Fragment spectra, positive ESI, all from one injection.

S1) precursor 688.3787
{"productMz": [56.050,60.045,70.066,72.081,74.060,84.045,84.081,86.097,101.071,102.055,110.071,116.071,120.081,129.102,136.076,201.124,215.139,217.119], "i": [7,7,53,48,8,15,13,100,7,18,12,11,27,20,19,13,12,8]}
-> Fragments with one fitting formula: 116.071 C5H10NO2+, 102.055 C4H8NO2+, 101.071 C4H9N2O+, 86.097 C5H12N+, 84.081 C5H10N+, 84.045 C4H6NO+, 74.060 C3H8NO+, 72.081 C4H10N+, 70.066 C4H8N+, 60.045 C2H6NO+, 56.050 C3H6N+. Retention 2.4 min.

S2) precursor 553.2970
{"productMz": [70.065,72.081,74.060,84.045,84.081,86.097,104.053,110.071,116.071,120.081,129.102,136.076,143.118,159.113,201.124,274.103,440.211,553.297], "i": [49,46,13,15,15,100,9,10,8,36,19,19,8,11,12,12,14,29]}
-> Fragments with one fitting formula: 116.071 C5H10NO2+, 86.097 C5H12N+, 84.081 C5H10N+, 84.045 C4H6NO+, 74.060 C3H8NO+, 72.081 C4H10N+, 70.065 C4H8N+. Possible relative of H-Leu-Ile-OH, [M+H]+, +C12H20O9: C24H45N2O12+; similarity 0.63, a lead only. Retention 2.4 min.

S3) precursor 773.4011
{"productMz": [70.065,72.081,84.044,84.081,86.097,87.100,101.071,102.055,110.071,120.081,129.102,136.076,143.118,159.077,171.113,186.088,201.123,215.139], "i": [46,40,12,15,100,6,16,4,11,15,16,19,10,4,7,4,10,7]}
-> Fragments with one fitting formula: 101.071 C4H9N2O+, 86.097 C5H12N+, 84.081 C5H10N+, 84.044 C4H6NO+, 72.081 C4H10N+, 70.065 C4H8N+. Retention 2.6 min.

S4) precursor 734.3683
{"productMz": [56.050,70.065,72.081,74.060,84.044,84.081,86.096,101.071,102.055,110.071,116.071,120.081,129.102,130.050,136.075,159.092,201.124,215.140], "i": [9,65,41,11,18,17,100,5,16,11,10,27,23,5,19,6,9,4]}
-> Fragments with one fitting formula: 116.071 C5H10NO2+, 102.055 C4H8NO2+, 101.071 C4H9N2O+, 86.096 C5H12N+, 84.081 C5H10N+, 84.044 C4H6NO+, 74.060 C3H8NO+, 72.081 C4H10N+, 70.065 C4H8N+, 56.050 C3H6N+. Retention 2.6 min.

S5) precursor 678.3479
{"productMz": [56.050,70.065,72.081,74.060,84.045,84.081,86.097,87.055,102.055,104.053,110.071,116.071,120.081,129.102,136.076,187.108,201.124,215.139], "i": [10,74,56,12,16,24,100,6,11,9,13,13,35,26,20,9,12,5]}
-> Fragments with one fitting formula: 116.071 C5H10NO2+, 102.055 C4H8NO2+, 87.055 C3H7N2O+, 86.097 C5H12N+, 84.081 C5H10N+, 84.045 C4H6NO+, 74.060 C3H8NO+, 72.081 C4H10N+, 70.065 C4H8N+, 56.050 C3H6N+. Retention 2.4 min.

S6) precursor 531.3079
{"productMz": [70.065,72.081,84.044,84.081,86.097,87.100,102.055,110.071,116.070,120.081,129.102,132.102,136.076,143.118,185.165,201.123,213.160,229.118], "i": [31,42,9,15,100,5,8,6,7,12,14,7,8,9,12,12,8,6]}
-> Fragments with one fitting formula: 116.070 C5H10NO2+, 102.055 C4H8NO2+, 86.097 C5H12N+, 84.081 C5H10N+, 84.044 C4H6NO+, 72.081 C4H10N+, 70.065 C4H8N+. Formula candidates: C26H47N2O7S+ (93% of fragment height). Retention 2.4 min.

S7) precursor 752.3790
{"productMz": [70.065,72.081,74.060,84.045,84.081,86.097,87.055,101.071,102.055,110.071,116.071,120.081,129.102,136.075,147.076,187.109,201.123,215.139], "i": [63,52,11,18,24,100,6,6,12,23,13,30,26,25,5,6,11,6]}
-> Fragments with one fitting formula: 116.071 C5H10NO2+, 102.055 C4H8NO2+, 101.071 C4H9N2O+, 87.055 C3H7N2O+, 86.097 C5H12N+, 84.081 C5H10N+, 84.045 C4H6NO+, 74.060 C3H8NO+, 72.081 C4H10N+, 70.065 C4H8N+. Retention 2.6 min.

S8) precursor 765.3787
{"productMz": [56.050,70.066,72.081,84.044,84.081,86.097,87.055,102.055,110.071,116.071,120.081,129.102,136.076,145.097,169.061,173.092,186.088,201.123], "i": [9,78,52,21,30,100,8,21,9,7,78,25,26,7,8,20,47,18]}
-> Fragments with one fitting formula: 116.071 C5H10NO2+, 102.055 C4H8NO2+, 87.055 C3H7N2O+, 86.097 C5H12N+, 84.081 C5H10N+, 84.044 C4H6NO+, 72.081 C4H10N+, 70.066 C4H8N+, 56.050 C3H6N+. Retention 2.5 min.

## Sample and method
Organism or sample type: Mus musculus
Acquired on: Q Exactive
Method: C18 UHPLC, Q Exactive, positive mode
Material: feces
Strain: C57BL/6N
Title: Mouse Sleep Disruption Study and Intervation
